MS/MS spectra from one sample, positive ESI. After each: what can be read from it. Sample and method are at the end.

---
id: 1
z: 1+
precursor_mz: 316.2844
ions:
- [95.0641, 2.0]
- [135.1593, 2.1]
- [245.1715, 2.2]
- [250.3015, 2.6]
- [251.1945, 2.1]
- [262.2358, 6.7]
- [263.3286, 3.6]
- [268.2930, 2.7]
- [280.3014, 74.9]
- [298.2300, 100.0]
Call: Ion formula probably C18H38NO3+. A better scan would help confirm this. Some main peaks are unassigned, so the spectrum may be mixed. tR 33.5 min. Energy setting: 35.

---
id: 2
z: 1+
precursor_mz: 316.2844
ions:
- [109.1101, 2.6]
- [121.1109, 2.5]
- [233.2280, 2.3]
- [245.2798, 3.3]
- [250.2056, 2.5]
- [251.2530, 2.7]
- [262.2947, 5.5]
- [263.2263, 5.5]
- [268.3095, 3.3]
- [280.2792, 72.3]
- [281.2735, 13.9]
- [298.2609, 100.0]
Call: Ion formula probably C18H38NO3+. A better scan would help confirm this. Some main peaks are unassigned, so the spectrum may be mixed. tR 33.5 min. Energy setting: 35.

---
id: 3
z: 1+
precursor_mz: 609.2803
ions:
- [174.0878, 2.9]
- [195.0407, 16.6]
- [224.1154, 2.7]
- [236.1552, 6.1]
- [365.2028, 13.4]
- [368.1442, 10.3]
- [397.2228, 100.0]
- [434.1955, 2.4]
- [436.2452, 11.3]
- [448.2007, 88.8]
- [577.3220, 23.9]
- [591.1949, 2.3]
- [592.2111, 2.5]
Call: Tentatively Reserpine, COC(=O)C1C2CC3c4[nH]c5cc(OC)ccc5c4CCN3CC2CC(OC(=O)c2cc(OC)c(OC)c(OC)c2)C1OC (C33H40N2O9, [M+H]+). tR 33.5 min. Energy setting: 35.
Structure candidates for C33H40N2O9 [M+H]+, most likely first: Reserpine, COC(=O)C1C2CC3c4[nH]c5cc(OC)ccc5c4CCN3CC2CC(OC(=O)c2cc(OC)c(OC)c(OC)c2)C1OC, p=62%; Methoserpidine, COC(=O)C1C2CC3c4[nH]c5ccc(OC)cc5c4CCN3CC2CC(OC(=O)c2cc(OC)c(OC)c(OC)c2)C1OC, p=21%; none of these, p=17%
Peak assignments: 397.2228 = C21H33O7+; 365.2028 = C26H25N2+; 195.0407 = C8H7N2O4+

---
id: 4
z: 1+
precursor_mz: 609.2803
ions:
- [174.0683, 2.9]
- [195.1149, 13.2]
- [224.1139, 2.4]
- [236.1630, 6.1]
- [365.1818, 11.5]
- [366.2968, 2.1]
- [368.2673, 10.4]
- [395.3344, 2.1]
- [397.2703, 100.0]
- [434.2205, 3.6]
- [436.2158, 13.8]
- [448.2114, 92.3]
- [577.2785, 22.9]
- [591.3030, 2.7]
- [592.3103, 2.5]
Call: Ion formula probably C33H41N2O9+. A better scan would help confirm this. tR 33.5 min. Energy setting: 35.

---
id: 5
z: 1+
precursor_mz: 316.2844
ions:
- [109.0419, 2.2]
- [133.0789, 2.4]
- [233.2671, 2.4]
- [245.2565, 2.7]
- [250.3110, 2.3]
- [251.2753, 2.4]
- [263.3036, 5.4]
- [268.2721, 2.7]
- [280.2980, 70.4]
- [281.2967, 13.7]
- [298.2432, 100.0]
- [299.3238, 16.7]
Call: Ion formula probably C18H38NO3+. A better scan would help confirm this. Some main peaks are unassigned, so the spectrum may be mixed. tR 33.6 min. Energy setting: 35.

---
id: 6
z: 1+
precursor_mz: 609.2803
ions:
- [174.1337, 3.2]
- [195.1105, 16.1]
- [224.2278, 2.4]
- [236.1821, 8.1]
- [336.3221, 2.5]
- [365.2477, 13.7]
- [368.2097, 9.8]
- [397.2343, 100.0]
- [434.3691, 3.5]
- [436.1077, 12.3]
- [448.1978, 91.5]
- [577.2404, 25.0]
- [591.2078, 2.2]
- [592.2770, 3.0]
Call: [M+H]+ of C33H40N2O9; a weak lead is Reserpine, COC(=O)C1C2CC3c4[nH]c5cc(OC)ccc5c4CCN3CC2CC(OC(=O)c2cc(OC)c(OC)c(OC)c2)C1OC or something close to it. tR 33.6 min. Energy setting: 35.
Structure candidates for C33H40N2O9 [M+H]+, most likely first: Reserpine, COC(=O)C1C2CC3c4[nH]c5cc(OC)ccc5c4CCN3CC2CC(OC(=O)c2cc(OC)c(OC)c(OC)c2)C1OC, p=44%; Methoserpidine, COC(=O)C1C2CC3c4[nH]c5ccc(OC)cc5c4CCN3CC2CC(OC(=O)c2cc(OC)c(OC)c(OC)c2)C1OC, p=22%; none of these, p=34%
Peak assignments: 448.1978 = C23H30NO8+ (C10H11NO lost); 365.2477 = C25H33O2+

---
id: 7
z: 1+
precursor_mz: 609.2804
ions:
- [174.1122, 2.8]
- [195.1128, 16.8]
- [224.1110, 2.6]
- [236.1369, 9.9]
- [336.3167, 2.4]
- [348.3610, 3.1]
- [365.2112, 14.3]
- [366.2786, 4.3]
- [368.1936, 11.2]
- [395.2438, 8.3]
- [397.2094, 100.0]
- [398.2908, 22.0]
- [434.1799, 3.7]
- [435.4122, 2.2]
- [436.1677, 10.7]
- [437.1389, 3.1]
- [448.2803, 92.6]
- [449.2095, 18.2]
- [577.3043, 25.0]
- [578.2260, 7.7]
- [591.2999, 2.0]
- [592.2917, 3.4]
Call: Tentatively Reserpine, COC(=O)C1C2CC3c4[nH]c5cc(OC)ccc5c4CCN3CC2CC(OC(=O)c2cc(OC)c(OC)c(OC)c2)C1OC (C33H40N2O9, [M+H]+). Likely class: Corynanthean-type alkaloids. tR 33.6 min. Energy setting: 35.
Structure candidates for C33H40N2O9 [M+H]+, most likely first: Reserpine, COC(=O)C1C2CC3c4[nH]c5cc(OC)ccc5c4CCN3CC2CC(OC(=O)c2cc(OC)c(OC)c(OC)c2)C1OC, p=56%; Methoserpidine, COC(=O)C1C2CC3c4[nH]c5ccc(OC)cc5c4CCN3CC2CC(OC(=O)c2cc(OC)c(OC)c(OC)c2)C1OC, p=7%; none of these, p=37%
Peak assignments: 448.2803 = C29H38NO3+ (C4H3NO6 lost); 395.2438 = C22H35O6+; 368.1936 = C15H30NO9+; 366.2786 = C25H36NO+; 365.2112 = C24H29O3+; 195.1128 = C10H15N2O2+

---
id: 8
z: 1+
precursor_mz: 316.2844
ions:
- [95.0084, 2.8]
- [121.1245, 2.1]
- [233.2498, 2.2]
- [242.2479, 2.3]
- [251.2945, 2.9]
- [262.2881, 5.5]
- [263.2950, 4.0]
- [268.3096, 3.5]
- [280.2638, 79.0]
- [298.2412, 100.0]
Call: Ion formula probably C18H38NO3+. A better scan would help confirm this. Some main peaks are unassigned, so the spectrum may be mixed. tR 33.6 min. Energy setting: 35.

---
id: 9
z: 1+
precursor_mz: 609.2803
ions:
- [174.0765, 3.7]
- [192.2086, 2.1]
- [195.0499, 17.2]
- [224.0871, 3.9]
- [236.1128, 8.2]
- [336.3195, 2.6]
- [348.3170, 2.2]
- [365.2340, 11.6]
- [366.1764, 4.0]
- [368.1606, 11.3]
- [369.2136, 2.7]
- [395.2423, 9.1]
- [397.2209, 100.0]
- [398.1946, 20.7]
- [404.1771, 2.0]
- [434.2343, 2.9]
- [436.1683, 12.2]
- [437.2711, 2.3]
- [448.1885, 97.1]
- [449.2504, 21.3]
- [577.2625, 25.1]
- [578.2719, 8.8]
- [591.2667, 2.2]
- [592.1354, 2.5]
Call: Tentatively Reserpine, COC(=O)C1C2CC3c4[nH]c5cc(OC)ccc5c4CCN3CC2CC(OC(=O)c2cc(OC)c(OC)c(OC)c2)C1OC (C33H40N2O9, [M+H]+). tR 33.6 min. Energy setting: 35.
Structure candidates for C33H40N2O9 [M+H]+, most likely first: Reserpine, COC(=O)C1C2CC3c4[nH]c5cc(OC)ccc5c4CCN3CC2CC(OC(=O)c2cc(OC)c(OC)c(OC)c2)C1OC, p=62%; Methoserpidine, COC(=O)C1C2CC3c4[nH]c5ccc(OC)cc5c4CCN3CC2CC(OC(=O)c2cc(OC)c(OC)c(OC)c2)C1OC, p=8%; none of these, p=30%
Peak assignments: 448.1885 = C30H26NO3+ (C3H15NO6 lost); 398.1946 = C23H28NO5+; 365.2340 = C21H33O5+; 236.1128 = C9H18NO6+; 195.0499 = C6H11O7+

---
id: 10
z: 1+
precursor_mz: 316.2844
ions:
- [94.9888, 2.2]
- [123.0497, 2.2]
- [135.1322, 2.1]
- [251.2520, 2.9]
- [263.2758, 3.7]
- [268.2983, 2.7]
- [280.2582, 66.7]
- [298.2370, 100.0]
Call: Ion formula probably C18H38NO3+. A better scan would help confirm this. Some main peaks are unassigned, so the spectrum may be mixed. tR 33.6 min. Energy setting: 35.

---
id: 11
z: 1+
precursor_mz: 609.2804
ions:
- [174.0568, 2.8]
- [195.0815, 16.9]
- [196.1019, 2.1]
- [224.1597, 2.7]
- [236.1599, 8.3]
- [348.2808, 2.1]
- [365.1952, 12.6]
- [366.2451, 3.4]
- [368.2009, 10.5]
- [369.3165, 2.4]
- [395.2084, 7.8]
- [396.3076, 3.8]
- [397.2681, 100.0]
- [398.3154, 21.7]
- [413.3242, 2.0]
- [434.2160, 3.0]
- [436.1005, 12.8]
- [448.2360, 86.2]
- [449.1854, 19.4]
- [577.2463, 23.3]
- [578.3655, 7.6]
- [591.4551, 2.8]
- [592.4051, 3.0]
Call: Ion formula probably C33H41N2O9+. A better scan would help confirm this. tR 33.6 min. Energy setting: 35.
Peak assignments: 436.1005 = C23H18NO8+ (C10H23NO lost); 368.2009 = C26H26NO+; 195.0815 = C14H11O+

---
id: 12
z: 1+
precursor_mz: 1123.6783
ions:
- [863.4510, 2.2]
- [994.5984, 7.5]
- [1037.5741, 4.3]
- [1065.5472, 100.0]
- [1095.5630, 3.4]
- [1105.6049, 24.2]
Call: Ion formula probably C60H92N8NaO11+. A better scan would help confirm this. Some main peaks are unassigned, so the spectrum may be mixed. tR 33.6 min. Energy setting: 35.

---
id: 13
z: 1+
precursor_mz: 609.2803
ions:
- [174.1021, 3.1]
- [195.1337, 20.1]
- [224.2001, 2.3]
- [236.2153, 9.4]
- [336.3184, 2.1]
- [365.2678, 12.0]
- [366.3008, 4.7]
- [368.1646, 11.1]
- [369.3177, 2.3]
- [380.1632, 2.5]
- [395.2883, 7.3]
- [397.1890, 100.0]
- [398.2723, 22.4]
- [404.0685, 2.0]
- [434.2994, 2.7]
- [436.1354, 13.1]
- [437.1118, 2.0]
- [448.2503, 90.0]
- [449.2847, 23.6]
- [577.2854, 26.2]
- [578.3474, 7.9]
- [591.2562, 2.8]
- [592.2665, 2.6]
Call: Tentatively Reserpine, COC(=O)C1C2CC3c4[nH]c5cc(OC)ccc5c4CCN3CC2CC(OC(=O)c2cc(OC)c(OC)c(OC)c2)C1OC (C33H40N2O9, [M+H]+). A better scan would help confirm this. tR 33.7 min. Energy setting: 35.
Structure candidates for C33H40N2O9 [M+H]+, most likely first: Reserpine, COC(=O)C1C2CC3c4[nH]c5cc(OC)ccc5c4CCN3CC2CC(OC(=O)c2cc(OC)c(OC)c(OC)c2)C1OC, p=57%; Methoserpidine, COC(=O)C1C2CC3c4[nH]c5ccc(OC)cc5c4CCN3CC2CC(OC(=O)c2cc(OC)c(OC)c(OC)c2)C1OC, p=19%; none of these, p=24%
Peak assignments: 436.1354 = C24H22NO7+ (C9H19NO2 lost); 368.1646 = C25H22NO2+; 195.1337 = C7H19N2O4+

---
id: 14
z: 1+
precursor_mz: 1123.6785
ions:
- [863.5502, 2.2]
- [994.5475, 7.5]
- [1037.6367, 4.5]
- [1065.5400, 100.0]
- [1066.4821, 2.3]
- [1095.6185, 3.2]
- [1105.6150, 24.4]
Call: Ion formula probably C60H92N8NaO11+. A better scan would help confirm this. Some main peaks are unassigned, so the spectrum may be mixed. tR 33.7 min. Energy setting: 35.

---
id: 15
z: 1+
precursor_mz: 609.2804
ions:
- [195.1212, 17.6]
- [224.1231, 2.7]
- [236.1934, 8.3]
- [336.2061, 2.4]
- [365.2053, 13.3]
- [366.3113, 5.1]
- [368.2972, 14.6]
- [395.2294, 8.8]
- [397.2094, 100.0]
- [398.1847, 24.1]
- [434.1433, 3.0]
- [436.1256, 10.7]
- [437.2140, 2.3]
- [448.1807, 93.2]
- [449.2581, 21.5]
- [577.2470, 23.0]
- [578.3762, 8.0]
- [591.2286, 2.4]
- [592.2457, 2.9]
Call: Tentatively Reserpine, COC(=O)C1C2CC3c4[nH]c5cc(OC)ccc5c4CCN3CC2CC(OC(=O)c2cc(OC)c(OC)c(OC)c2)C1OC (C33H40N2O9, [M+H]+). tR 33.7 min. Energy setting: 35.
Structure candidates for C33H40N2O9 [M+H]+, most likely first: Reserpine, COC(=O)C1C2CC3c4[nH]c5cc(OC)ccc5c4CCN3CC2CC(OC(=O)c2cc(OC)c(OC)c(OC)c2)C1OC, p=62%; none of these, p=38%
Peak assignments: 449.2581 = C31H33N2O+ (C2H8O8 lost); 365.2053 = C19H29N2O5+; 195.1212 = C8H19O5+

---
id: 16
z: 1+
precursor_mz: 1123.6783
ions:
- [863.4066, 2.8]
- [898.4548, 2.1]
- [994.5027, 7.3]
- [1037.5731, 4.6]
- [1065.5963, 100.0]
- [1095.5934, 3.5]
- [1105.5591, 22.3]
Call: [M+Na]+ of C60H92N8O11; a weak lead is Aureobasidin A, CCC(C)C1NC(=O)C2CCCN2C(=O)C(Cc2ccccc2)N(C)C(=O)C(Cc2ccccc2)NC(=O)C(C(C)C)N(C)C(=O)C(C(C)CC)OC(=O)C(C(C)(C)O)N(C)C(=O)C(CC(C)C)NC(=O)C(C(C)C)N(C)C1=O or something close to it. A better scan would help confirm this. tR 33.7 min. Energy setting: 35.
Structure candidates for C60H92N8O11 [M+Na]+, most likely first: Aureobasidin A, CCC(C)C1NC(=O)C2CCCN2C(=O)C(Cc2ccccc2)N(C)C(=O)C(Cc2ccccc2)NC(=O)C(C(C)C)N(C)C(=O)C(C(C)CC)OC(=O)C(C(C)(C)O)N(C)C(=O)C(CC(C)C)NC(=O)C(C(C)C)N(C)C1=O, p=59%; none of these, p=41%
Peak assignments: 1065.5963 = C56H82N8NaO11+ (C4H10 lost); 1037.5731 = C54H78N8NaO11+ (C6H14 lost)

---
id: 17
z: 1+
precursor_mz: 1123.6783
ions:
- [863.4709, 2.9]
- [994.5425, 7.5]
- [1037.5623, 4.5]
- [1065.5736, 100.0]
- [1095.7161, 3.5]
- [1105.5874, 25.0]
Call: Ion formula probably C60H92N8NaO11+. A better scan would help confirm this. Some main peaks are unassigned, so the spectrum may be mixed. tR 33.7 min. Energy setting: 35.

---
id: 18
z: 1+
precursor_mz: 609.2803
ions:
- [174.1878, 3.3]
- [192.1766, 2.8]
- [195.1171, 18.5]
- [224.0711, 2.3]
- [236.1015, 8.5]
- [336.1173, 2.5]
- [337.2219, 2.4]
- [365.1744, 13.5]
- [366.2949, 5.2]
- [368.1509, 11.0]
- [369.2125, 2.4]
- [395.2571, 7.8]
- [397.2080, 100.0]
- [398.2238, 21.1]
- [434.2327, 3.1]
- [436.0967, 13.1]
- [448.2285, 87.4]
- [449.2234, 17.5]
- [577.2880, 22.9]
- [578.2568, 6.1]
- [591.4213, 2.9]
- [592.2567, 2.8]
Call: Tentatively Reserpine, COC(=O)C1C2CC3c4[nH]c5cc(OC)ccc5c4CCN3CC2CC(OC(=O)c2cc(OC)c(OC)c(OC)c2)C1OC (C33H40N2O9, [M+H]+). tR 33.7 min. Energy setting: 35.
Structure candidates for C33H40N2O9 [M+H]+, most likely first: Reserpine, COC(=O)C1C2CC3c4[nH]c5cc(OC)ccc5c4CCN3CC2CC(OC(=O)c2cc(OC)c(OC)c(OC)c2)C1OC, p=56%; none of these, p=44%
Peak assignments: 449.2234 = C30H29N2O2+ (C3H12O7 lost); 448.2285 = C31H30NO2+ (C2H11NO7 lost); 368.1509 = C21H22NO5+; 365.1744 = C23H25O4+; 195.1171 = C15H15+

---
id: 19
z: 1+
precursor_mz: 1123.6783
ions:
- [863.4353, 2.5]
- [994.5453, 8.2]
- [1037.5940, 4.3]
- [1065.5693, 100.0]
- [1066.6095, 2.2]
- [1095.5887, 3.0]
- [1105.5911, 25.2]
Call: Ion formula probably C60H92N8NaO11+. A better scan would help confirm this. Some main peaks are unassigned, so the spectrum may be mixed. tR 33.7 min. Energy setting: 35.

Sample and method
Source given for the study: Cucurbita maxima
Mass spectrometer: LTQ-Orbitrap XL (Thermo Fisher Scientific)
Sample: tissue: fruit; treatment: boiled; organism: Cucurbita maxima
Dataset: LC-MS analysis of boiled squash
Accession: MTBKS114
